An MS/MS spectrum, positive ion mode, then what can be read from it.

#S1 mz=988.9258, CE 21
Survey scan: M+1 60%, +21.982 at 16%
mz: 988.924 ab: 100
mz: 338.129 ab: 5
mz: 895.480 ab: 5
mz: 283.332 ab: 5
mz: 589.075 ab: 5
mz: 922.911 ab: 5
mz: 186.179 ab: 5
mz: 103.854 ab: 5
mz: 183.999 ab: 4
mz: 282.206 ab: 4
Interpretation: Tentative composition C63H122NO6+. Eluted at 12.8 min.

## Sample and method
Sample origin: Homo sapiens; human cytomegalovirus
MS platform: Thermo Orbitrap Exploris 240
Sample: treatment: HCMV infection with phosphonoacetic acid; time: 72 hours post infection; strain: primary human foreskin fibroblasts (HFF); dose: 100 ug/mL; method: positive mode, reversed phase C18; material: cultured primary fibroblast cells
Title: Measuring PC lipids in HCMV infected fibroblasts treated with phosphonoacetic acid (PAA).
